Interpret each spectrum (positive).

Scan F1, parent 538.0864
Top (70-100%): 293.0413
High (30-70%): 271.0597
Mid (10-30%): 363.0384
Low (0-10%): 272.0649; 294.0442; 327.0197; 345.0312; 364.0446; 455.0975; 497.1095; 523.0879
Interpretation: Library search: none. Tentative formulas, best first: C26H17N3NaO9+ (87% of fragment height). RT = 254 s

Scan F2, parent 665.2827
Top (70-100%): 622.0288
High (30-70%): 313.1180 [C17H17N2O4+]; 474.1645 [C23H26N2O9+•]; 475.1730 [C23H27N2O9+]; 615.2456 [C33H35N4O8+ (loss of CH6O2)]
Mid (10-30%): 140.0710 [C7H10NO2+]; 204.0656 [C11H10NO3+]; 285.1243 [C16H17N2O3+]; 301.1186 [C16H17N2O4+]; 303.1331 [C13H21NO7+•]; 319.1302 [C16H19N2O5+]; 345.1453 [C18H21N2O5+]; 476.1788 [C23H28N2O9+•]; 616.2493; 623.0334
Low (0-10%): 174.0559 [C10H8NO2+]; 206.0793; 304.1361; 314.1226; 337.1427; 342.9921; 361.0010; 406.1799; 415.1551 [C26H23O5+]; 416.1616 [C24H22N3O4+]; 433.1645; 434.1679; 446.1736; 447.1828; 477.1811; 487.0303; 506.1929 [C27H28N3O7+]; 507.2021 [C29H31O8+]; 617.2670; 647.2675; 648.2697
Interpretation: Likely formula C34H40N4O10 ([M+H]+, ion C34H41N4O10+). RT = 255 s

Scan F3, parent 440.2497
Top (70-100%): 85.0298; 127.0401 [C6H7O3+]; 133.0498 [C5H9O4+]; 145.0490 [C6H9O4+]; 249.0284; 333.0786
High (30-70%): 73.0294 [C3H5O2+]; 97.0296 [C5H5O2+]; 115.0399 [C5H7O3+]; 163.0612 [C6H11O5+]; 291.0402; 347.1386; 423.0797
Mid (10-30%): 69.0725; 99.0442 [C5H7O2+]; 109.0283 [C6H5O2+]; 111.1175 [C8H15+]; 146.0530; 150.0753; 176.0352 [C9H6NO3+]; 185.0411; 189.0053; 219.0188; 223.0604 [C11H11O5+]; 231.0159; 237.0291; 241.0716 [C11H13O6+]; 267.0393; 313.1637; 335.0949; 363.0616
Low (0-10%): 86.0316; 103.0403; 158.9939; 250.0333; 259.0818
Interpretation: Tentatively 1-Octen-3-yl primeveroside, C=CC(CCCCC)OC1OC(COC2OCC(O)C(O)C2O)C(O)C(O)C1O or a related isomer (C19H34O10, [M+NH4]+). RT = 257 s

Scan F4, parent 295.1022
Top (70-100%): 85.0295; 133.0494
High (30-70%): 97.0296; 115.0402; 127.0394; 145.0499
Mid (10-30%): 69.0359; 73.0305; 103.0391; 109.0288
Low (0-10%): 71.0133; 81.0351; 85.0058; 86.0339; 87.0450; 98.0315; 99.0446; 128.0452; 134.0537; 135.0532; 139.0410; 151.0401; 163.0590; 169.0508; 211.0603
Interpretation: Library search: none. No formula scored well. Neutral losses: C6H10O5 to 133.0494. Fragments with one fitting formula: 145.0499 C6H9O4+, 127.0394 C6H7O3+, 109.0288 C6H5O2+, 103.0391 C4H7O3+, 99.0446 C5H7O2+, 71.0133 C3H3O2+. RT = 257 s

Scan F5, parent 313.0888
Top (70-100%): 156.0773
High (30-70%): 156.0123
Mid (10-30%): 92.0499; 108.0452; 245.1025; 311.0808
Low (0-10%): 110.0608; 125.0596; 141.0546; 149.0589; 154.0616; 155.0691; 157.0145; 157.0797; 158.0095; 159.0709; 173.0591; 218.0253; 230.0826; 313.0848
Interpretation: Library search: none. No formula scored well. Fragments with one fitting formula: 156.0773 C6H10N3O2+, 154.0616 C6H8N3O2+, 108.0452 C6H6NO+, 92.0499 C6H6N+. RT = 260 s

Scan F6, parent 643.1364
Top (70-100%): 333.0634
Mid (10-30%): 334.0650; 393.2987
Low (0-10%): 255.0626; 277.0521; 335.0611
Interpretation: Best ion formula, uncertain: C24H28N8NaO8S2+. RT = 264 s

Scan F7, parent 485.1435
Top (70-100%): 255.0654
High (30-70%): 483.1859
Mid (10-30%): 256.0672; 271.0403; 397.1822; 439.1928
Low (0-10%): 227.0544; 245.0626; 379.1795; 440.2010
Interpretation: Likely formula C25H24O10 ([M+H]+, ion C25H25O10+). Some main peaks are unassigned, so the spectrum may be mixed. RT = 266 s

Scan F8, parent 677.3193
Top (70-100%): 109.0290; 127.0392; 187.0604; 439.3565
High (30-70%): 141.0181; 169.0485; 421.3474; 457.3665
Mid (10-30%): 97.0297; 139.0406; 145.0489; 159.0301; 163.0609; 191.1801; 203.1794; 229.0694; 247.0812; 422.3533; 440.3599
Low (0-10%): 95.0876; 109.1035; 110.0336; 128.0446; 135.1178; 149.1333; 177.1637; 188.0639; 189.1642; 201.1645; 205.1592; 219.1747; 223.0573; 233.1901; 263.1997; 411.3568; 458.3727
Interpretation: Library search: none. No formula scored well. Fragments with one fitting formula: 163.0609 C6H11O5+, 149.1333 C11H17+, 135.1178 C10H15+, 127.0392 C6H7O3+, 109.0290 C6H5O2+. Possible markers: 163.0609 (hexose oxonium). RT = 289 s

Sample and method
Source given for the study: food metagenome
Acquired on: maXis
Preparation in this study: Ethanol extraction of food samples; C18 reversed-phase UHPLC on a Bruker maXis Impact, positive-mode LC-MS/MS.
Extract: ethanol
Material: soybeans, organic
Food group: Soybeans_cooked_fat_not_added_in_cooking
Method: 10 ul injection
Data set: GFOP - Food - Plate15 grain
